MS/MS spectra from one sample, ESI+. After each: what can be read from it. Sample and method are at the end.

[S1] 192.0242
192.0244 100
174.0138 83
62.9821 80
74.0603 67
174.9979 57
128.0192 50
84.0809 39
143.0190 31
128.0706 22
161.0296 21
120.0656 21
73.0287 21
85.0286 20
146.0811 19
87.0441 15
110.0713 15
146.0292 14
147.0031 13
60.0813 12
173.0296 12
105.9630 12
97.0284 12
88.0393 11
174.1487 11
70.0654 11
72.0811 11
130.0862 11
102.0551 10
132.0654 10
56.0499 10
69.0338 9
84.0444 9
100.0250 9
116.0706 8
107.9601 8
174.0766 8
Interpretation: Mass differences fit NH3 to 174.9979, H2O to 174.0138, CH3NO to 147.0031, C5H7NO3 to 62.9821. RT 17 s.

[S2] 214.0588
72.0811 100 C4H10N+
123.0917 81
110.0713 41 C5H8N3+
84.0809 33 C5H10N+
70.0655 28 C4H8N+
90.0551 10 C3H8NO2+
173.0419 10
155.0814 10
156.0769 9 C6H10N3O2+ (H3KO lost)
124.0952 8
86.0966 8 C5H12N+
168.0770 8
114.0664 8 C4H8N3O+ (C2H5KO2 lost)
116.0707 8 C5H10NO2+ (CH3KN2O lost)
197.0901 7
214.0574 7 C6H13KN3O3+ precursor
195.1126 7
56.0500 7 C3H6N+
84.0446 6 C4H6NO+
170.0539 6
153.1024 6
130.0862 6 C6H12NO2+ (HKN2O lost)
168.1137 5
82.0653 5 C5H8N+
152.0706 5
196.0602 5
196.0955 5
129.1026 5 C6H13N2O+ (KNO2 lost)
85.0285 4 C4H5O2+
102.0913 4 C5H12NO+
95.0604 4 C5H7N2+
58.0656 4 C3H8N+
136.0756 4
83.0604 4 C4H7N2+
128.9506 4
112.0869 4
Interpretation: Likely formula C6H13N3O3 ([M+K]+, ion C6H13KN3O3+). RT 17 s.
Ranked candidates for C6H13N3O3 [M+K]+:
  28% Citrulline, NC(=O)NCCCC(N)C(=O)O
  72% none of these

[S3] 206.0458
206.0459 100 C5H13NNaO4S+ precursor
72.0811 82 C4H10N+
146.9723 56 C2H4NaO4S+ (C3H9N lost)
84.0809 45 C5H10N+
130.0499 35 C5H8NO3+ (H5NaOS lost)
84.0445 34 C4H6NO+
130.0863 27
86.0965 26 C5H12N+
148.0605 25 C5H10NO4+ (H3NaS lost)
60.0449 23 C2H6NO+
74.0603 23 C3H8NO+
146.0447 21
170.0449 19
188.0921 19
160.0972 16
102.0550 14 C4H8NO2+
128.0706 14
170.0811 12
142.0865 12
184.0124 11
146.0813 11
70.0654 10 C4H8N+
120.0657 10 C4H10NO3+ (CH3NaOS lost)
86.0600 10 C4H8NO+
142.0500 10
87.0441 10 C4H7O2+
139.0587 10
88.0394 10 C3H6NO2+
118.0864 9 C5H12NO2+ (HNaO2S lost)
60.0812 9 C3H10N+
116.0706 9 C5H10NO2+ (H3NaO2S lost)
98.0600 9 C5H8NO+
85.0286 8 C4H5O2+
130.1226 8
134.0809 8 C5H12NO3+ (HNaOS lost)
144.0657 8
Interpretation: Tentative composition C5H13NNaO4S+. This spectrum alone may not be enough to confirm it. RT 18 s.
Ranked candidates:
  36% choline sulfate, C[N+](C)(C)CCOS(=O)(=O)[O-] as [M+Na]+
  3% (2-hydroxy-2-sulfoethyl)-trimethylazanium, C[N+](C)(C)CC(O)S(=O)(=O)O as [M+Na]+
  61% none of these

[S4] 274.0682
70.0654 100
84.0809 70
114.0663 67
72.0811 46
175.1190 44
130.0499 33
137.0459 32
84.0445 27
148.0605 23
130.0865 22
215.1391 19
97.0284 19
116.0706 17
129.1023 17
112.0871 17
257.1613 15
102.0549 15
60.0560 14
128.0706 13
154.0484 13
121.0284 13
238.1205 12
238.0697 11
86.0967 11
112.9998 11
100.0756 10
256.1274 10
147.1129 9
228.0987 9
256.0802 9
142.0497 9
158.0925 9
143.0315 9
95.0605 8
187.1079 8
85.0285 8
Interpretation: Low-mass fragments fit 158.0925 C6H12N3O2+, 142.0497 C6H8NO3+, 137.0459 C5H5N4O+, 130.0865 C6H12NO2+, 130.0499 C5H8NO3+, 129.1023 C6H13N2O+, 128.0706 C6H10NO2+, 116.0706 C5H10NO2+, 114.0663 C4H8N3O+, 112.0871 C5H10N3+, 102.0549 C4H8NO2+, 100.0756 C5H10NO+, 97.0284 C5H5O2+, 95.0605 C5H7N2+, 86.0967 C5H12N+, 85.0285 C4H5O2+, 84.0809 C5H10N+, 84.0445 C4H6NO+, 72.0811 C4H10N+, 70.0654 C4H8N+. Commonly read as 84.0809 (lysine or pipecolate immonium), 84.0445 (glutamate or glutamine fragment), 70.0654 (proline immonium), though other structures fit. RT 18 s.

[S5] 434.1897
434.1884 100 C17H32N5O4S2+ precursor
84.0810 38 C5H10N+
169.0973 34 C8H13N2O2+
147.1130 33 C6H15N2O2+
72.0811 30 C4H10N+
130.0863 25 C6H12NO2+
201.0695 23
129.1020 19 C6H13N2O+
270.0645 19 C9H12N5O3S+
70.0654 17 C4H8N+
126.0221 14 C2H8NO3S+
175.1190 13 C6H15N4O2+
323.1564 13 C12H27N4O2S2+
127.0868 12 C6H11N2O+
110.0714 11 C5H8N3+
97.0286 9 C5H5O2+
219.0185 9
296.1127 9
85.0287 8 C4H5O2+
130.0497 8 C5H8NO3+
158.9963 8
148.0608 7 C5H10NO4+
74.0606 5 C3H8NO+
102.0550 5 C4H8NO2+
416.1670 5
159.0770 5 C6H11N2O3+
90.0552 4 C3H8NO2+
126.0548 4 C6H8NO2+
84.0444 4 C4H6NO+
86.0968 4 C5H12N+
252.0542 4
116.0708 4 C5H10NO2+
198.0869 4 C8H12N3O3+
137.0458 4
118.0863 3 C5H12NO2+
114.0665 3 C4H8N3O+
Interpretation: Likely formula C17H31N5O4S2 ([M+H]+, ion C17H32N5O4S2+). This scan alone may not settle the call. RT 18 s.

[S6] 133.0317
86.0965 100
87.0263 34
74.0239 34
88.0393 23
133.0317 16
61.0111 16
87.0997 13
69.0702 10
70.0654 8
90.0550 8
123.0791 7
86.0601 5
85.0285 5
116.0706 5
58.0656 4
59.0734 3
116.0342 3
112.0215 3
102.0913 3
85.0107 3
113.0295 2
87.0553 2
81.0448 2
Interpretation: Mass differences fit CH2O2 to 87.0263. Low-mass fragments fit 69.0702 C5H9+. RT 19 s.

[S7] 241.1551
241.1548 100 C12H21N2O3+ precursor
140.0343 33 C6H6NO3+
84.0809 11 C5H10N+
114.0664 9
101.0598 8 C5H9O2+
141.0379 7
196.0947 6
70.0655 5 C4H8N+
55.0548 5 C4H7+
126.0550 4 C6H8NO2+
152.0706 4 C8H10NO2+ (C4H11NO lost)
194.0808 4
129.1025 4 C6H13N2O+
164.0706 3 C9H10NO2+ (C3H11NO lost)
126.0663 3
150.0552 3
224.0893 3
110.0714 3
72.0812 3 C4H10N+
84.0445 3 C4H6NO+
86.0965 2 C5H12N+
112.0396 2 C5H6NO2+
58.0656 2 C3H8N+
87.0443 2 C4H7O2+
223.1064 2
128.0708 2 C6H10NO2+
155.0813 2 C7H11N2O2+ (C5H10O lost)
151.1236 2 C9H15N2+ (C3H6O3 lost)
137.0457 2
136.0757 2 C8H10NO+
83.0493 2 C5H7O+
109.0762 2 C6H9N2+
128.1071 2 C7H14NO+
130.0865 2 C6H12NO2+
178.0990 2
120.0808 1 C8H10N+
Interpretation: Tentative composition C12H21N2O3+. RT 20 s.

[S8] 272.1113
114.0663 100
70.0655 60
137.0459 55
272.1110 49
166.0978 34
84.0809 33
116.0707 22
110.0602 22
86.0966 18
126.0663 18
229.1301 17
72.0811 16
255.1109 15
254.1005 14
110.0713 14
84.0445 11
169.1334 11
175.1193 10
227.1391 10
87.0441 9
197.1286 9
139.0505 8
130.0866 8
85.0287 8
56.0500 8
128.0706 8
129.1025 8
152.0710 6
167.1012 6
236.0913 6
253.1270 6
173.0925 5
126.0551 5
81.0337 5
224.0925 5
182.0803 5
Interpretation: Tentative composition C10H19NNaO6+. Another ion of the same compound would help confirm this. RT 20 s.

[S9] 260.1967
86.0966 100 C5H12N+
84.0810 73 C5H10N+
147.0765 30 C5H11N2O3+
129.1023 22 C6H13N2O+
130.0500 20 C5H8NO3+
147.1129 19 C6H15N2O2+
72.0811 14 C4H10N+
143.1180 14 C7H15N2O+
130.0863 14 C6H12NO2+
260.1971 13 C12H26N3O3+ precursor
148.0605 12
84.0446 7 C4H6NO+
243.1708 5 C12H23N2O3+ (NH3 lost)
213.1237 5
128.0277 5
171.1130 5 C8H15N2O2+ (C4H11NO lost)
69.0703 4
85.0842 3
101.1074 3
102.0551 3
214.1265 2
114.0663 2
243.1344 2
70.0655 2
Interpretation: [M+H]+ of C12H25N3O3; probably H-Lys-Leu-OH, CC(C)CC(NC(=O)C(N)CCCCN)C(=O)O or a near isomer. RT 21 s.
Ranked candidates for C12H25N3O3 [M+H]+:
  9% Lysyl-Isoleucine, CCC(C)C(NC(=O)C(N)CCCCN)C(=O)O
  5% isoleucyl-lysine, CCC(C)C(N)C(=O)NC(CCCCN)C(=O)O
  5% H-Lys-Leu-OH, CC(C)CC(NC(=O)C(N)CCCCN)C(=O)O
  3% 6-amino-2-(2-aminohexanoylamino)hexanoic acid, CCCCC(N)C(=O)NC(CCCCN)C(=O)O
  78% none of these

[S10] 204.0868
86.0965 100 C5H12N+
138.0551 39 C7H8NO2+ (CH6O3 lost)
158.1178 35
126.0550 26 C6H8NO2+ (C2H6O3 lost)
144.0656 22 C6H10NO3+ (C2H4O2 lost)
60.0449 18 C2H6NO+
84.0446 15 C4H6NO+
84.0809 13 C5H10N+
118.0863 11 C5H12NO2+ (C3H2O3 lost)
72.0811 11 C4H10N+
87.0998 9
159.1124 8
98.0601 8 C5H8NO+
70.0655 8 C4H8N+
85.0286 7 C4H5O2+
96.0444 7 C5H6NO+
130.0864 7 C6H12NO2+ (C2H2O3 lost)
112.1121 7
129.1022 6
186.0760 6 C8H12NO4+ (H2O lost)
120.0808 6
69.0702 6 C5H9+
144.1018 6
168.0656 5 C8H10NO3+ (2 H2O lost)
158.1288 5
158.0817 5 C7H12NO3+ (CH2O2 lost)
114.0662 5
140.1071 5
100.0757 5 C5H10NO+
98.0965 4 C6H12N+
87.0441 4
134.0812 3
74.0604 3
140.0707 3
97.0284 3
116.0705 3
Interpretation: The ion is C8H14NO5+. This scan alone may not settle the call. RT 21 s.
Ranked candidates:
  10% N-acetylglucosamine, CC(=O)NC1C(O)OC(CO)C(O)C1O as [M+H-H2O]+
  5% 2-(propanoylamino)pentanedioic acid, CCC(=O)NC(CCC(=O)O)C(=O)O as [M+H]+
  85% none of these

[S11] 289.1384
289.1392 100 C12H21N2O6+ precursor
86.0966 47 C5H12N+
70.0655 43 C4H8N+
72.0811 42 C4H10N+
84.0809 24 C5H10N+
271.1288 23 C12H19N2O5+ (H2O lost)
175.1193 23
116.0708 19 C5H10NO2+
143.1179 18 C7H15N2O+
173.1288 17 C8H17N2O2+
129.1024 17 C6H13N2O+
175.0868 14 C10H11N2O+
217.0978 14 C12H13N2O2+ (H8O4 lost)
254.1022 12 C12H16NO5+ (H2O + NH3 lost)
235.1076 11 C12H15N2O3+ (3 H2O lost)
130.0863 11 C6H12NO2+
253.1186 10 C12H17N2O4+ (2 H2O lost)
157.1336 10 C8H17N2O+
84.0445 9 C4H6NO+
74.0604 9 C3H8NO+
189.1020 8 C11H13N2O+
60.0561 8
171.1133 8 C8H15N2O2+
114.0665 8
201.1235 7 C9H17N2O3+ (C3H4O3 lost)
193.0974 7 C10H13N2O2+ (C2H8O4 lost)
127.0501 7 C5H7N2O2+
236.0918 7 C12H14NO4+ (2 H2O + NH3 lost)
100.0758 6 C5H10NO+
181.0972 6 C9H13N2O2+
128.0708 6 C6H10NO2+
198.0758 6 C9H12NO4+ (C3H9NO2 lost)
271.1754 6
187.1078 5 C8H15N2O3+
147.1126 5 C6H15N2O2+
211.1080 5 C10H15N2O3+ (C2H6O3 lost)
Interpretation: Tentative composition C12H21N2O6+. This scan alone may not settle the call. RT 21 s.

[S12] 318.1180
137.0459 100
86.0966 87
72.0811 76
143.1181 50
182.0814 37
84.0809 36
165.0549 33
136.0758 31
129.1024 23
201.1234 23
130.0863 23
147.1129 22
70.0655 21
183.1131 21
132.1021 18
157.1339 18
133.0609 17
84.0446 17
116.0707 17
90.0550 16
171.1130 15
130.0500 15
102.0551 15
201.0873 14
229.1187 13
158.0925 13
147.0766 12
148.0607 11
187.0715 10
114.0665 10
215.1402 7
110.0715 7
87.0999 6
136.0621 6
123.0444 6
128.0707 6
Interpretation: Low-mass fragments fit 171.1130 C8H15N2O2+, 158.0925 C6H12N3O2+, 148.0607 C5H10NO4+, 147.1129 C6H15N2O2+, 147.0766 C5H11N2O3+, 143.1181 C7H15N2O+, 137.0459 C5H5N4O+, 136.0758 C8H10NO+, 132.1021 C6H14NO2+, 130.0863 C6H12NO2+, 130.0500 C5H8NO3+, 129.1024 C6H13N2O+, 128.0707 C6H10NO2+, 123.0444 C7H7O2+, 116.0707 C5H10NO2+, 110.0715 C5H8N3+, 102.0551 C4H8NO2+, 90.0550 C3H8NO2+, 86.0966 C5H12N+, 84.0809 C5H10N+, 84.0446 C4H6NO+, 72.0811 C4H10N+, 70.0655 C4H8N+. Commonly read as 136.0758 (tyrosine immonium), 86.0966 (leucine or isoleucine immonium), 84.0809 (lysine or pipecolate immonium), though other structures fit. RT 21 s.

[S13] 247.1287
86.0966 100 C5H12N+
72.0811 32 C4H10N+
183.1129 24 C9H15N2O2+ (CH2O2 + H2O lost)
200.1282 16
118.0863 14 C5H12NO2+
84.0446 13 C4H6NO+
229.1181 13 C10H17N2O4+ (H2O lost)
129.1023 9 C6H13N2O+
84.0809 6 C5H10N+
148.0604 4 C5H10NO4+ (C5H9NO lost)
102.0551 4 C4H8NO2+
228.1233 4
247.1296 4 C10H19N2O5+ precursor
131.0579 4
182.1168 4
228.1353 4
87.0998 4
201.1251 3
70.0655 3
211.1079 3
83.0605 3
130.0863 3
101.0711 2
69.0703 2
98.0602 2
87.0315 2
Interpretation: Likely formula C10H18N2O5 ([M+H]+, ion C10H19N2O5+). RT 22 s.
Ranked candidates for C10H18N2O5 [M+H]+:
  13% Ile-Asp, CCC(C)C(N)C(=O)NC(CC(=O)O)C(=O)O
  11% Leu-Asp, CC(C)CC(N)C(=O)NC(CC(=O)O)C(=O)O
  7% Asp-Ile, CCC(C)C(NC(=O)C(N)CC(=O)O)C(=O)O
  69% none of these

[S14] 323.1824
60.0561 100
127.0867 46 C6H11N2O+
264.1342 25 C13H18N3O3+ (CH5N3 lost)
84.0810 16 C5H10N+
86.0965 11 C5H12N+
58.0656 9 C3H8N+
72.0811 7 C4H10N+
238.1552 6 C12H20N3O2+ (C2H3N3O lost)
130.0863 6 C6H12NO2+
70.0654 5 C4H8N+
192.0882 5 C8H10N5O+
84.0445 4 C4H6NO+
219.0772 4 C11H11N2O3+
129.1024 4
176.0708 4
150.0557 3
305.1138 3
132.1021 3
101.1073 3
110.0713 3
147.1127 3
194.1173 2
265.1390 2
102.0550 2
Interpretation: Tentative composition C14H23N6O3+. RT 23 s.

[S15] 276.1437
86.0966 100 C5H12N+
143.1180 89
230.1389 63 C11H20NO4+ (CH2O2 lost)
138.0551 58 C7H8NO2+
276.1439 54 C12H22NO6+ precursor
131.0816 53
72.0811 50 C4H10N+
258.1325 48 C12H20NO5+ (H2O lost)
159.0766 39
84.0809 28 C5H10N+
70.0655 27 C4H8N+
129.1023 24
132.1020 23 C6H14NO2+
88.0394 22 C3H6NO2+
112.0757 22 C6H10NO+
118.0863 21 C5H12NO2+
159.1127 17
86.0602 17 C4H8NO+
212.1274 17 C11H18NO3+ (CH2O2 + H2O lost)
74.0604 16 C3H8NO+
85.0285 16 C4H5O2+
113.0711 16
171.1131 16
126.0550 15 C6H8NO2+
84.0446 15 C4H6NO+
144.0656 14 C6H10NO3+
60.0449 13 C2H6NO+
97.0285 13 C5H5O2+
120.0808 11 C8H10N+
210.1128 11 C11H16NO3+ (CH6O3 lost)
130.0863 11 C6H12NO2+
168.0655 11
127.0391 10 C6H7O3+
136.0758 10 C8H10NO+
144.1020 10 C7H14NO2+
161.0688 8
Interpretation: The ion is C12H22NO6+. This scan alone may not settle the call. RT 24 s.
Ranked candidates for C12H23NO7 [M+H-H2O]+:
  23% CC(C)CC(NC(C=O)C(O)C(O)C(O)CO)C(=O)O
  5% CC(C)CC(NCC(=O)C(O)C(O)C(O)CO)C(=O)O
  72% none of these

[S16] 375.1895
86.0965 100 C5H12N+
72.0811 39 C4H10N+
147.0765 36 C5H11N2O3+
84.0809 25 C5H10N+
130.0499 25 C5H8NO3+
84.0445 24 C4H6NO+
201.1233 23 C9H17N2O3+
129.1022 23 C6H13N2O+
130.0863 14 C6H12NO2+
70.0654 13 C4H8N+
147.1128 13 C6H15N2O2+
102.0550 13 C4H8NO2+
183.1129 12 C9H15N2O2+
118.0863 12 C5H12NO2+
215.1393 11 C10H19N2O3+
134.0449 10 C4H8NO4+
129.0658 10 C5H9N2O2+
229.1180 10 C10H17N2O4+
200.1394 10 C9H18N3O2+
197.1281 9 C10H17N2O2+
101.0711 9 C4H9N2O+
133.0607 7 C4H9N2O3+
157.1337 7 C8H17N2O+
116.0707 7 C5H10NO2+
357.1768 6 C15H25N4O6+ (H2O lost)
245.0763 6 C9H13N2O6+
132.1017 6 C6H14NO2+
240.0982 6 C10H14N3O4+
148.0605 6 C5H10NO4+
88.0393 6 C3H6NO2+
87.0998 6
110.0714 6 C5H8N3+
212.1037 5 C9H14N3O3+
187.0708 5 C7H11N2O4+
243.1342 5 C11H19N2O4+
196.1446 5 C10H18N3O+
Interpretation: [M+H]+ of C15H26N4O7; a weak lead is Leu-Asp-Gln, CC(C)CC(N)C(=O)NC(CC(=O)O)C(=O)NC(CCC(N)=O)C(=O)O or something close to it. Class: Polypeptides. RT 25 s.
Ranked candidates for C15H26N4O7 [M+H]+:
  16% Leu-Asp-Gln, CC(C)CC(N)C(=O)NC(CC(=O)O)C(=O)NC(CCC(N)=O)C(=O)O
  84% none of these
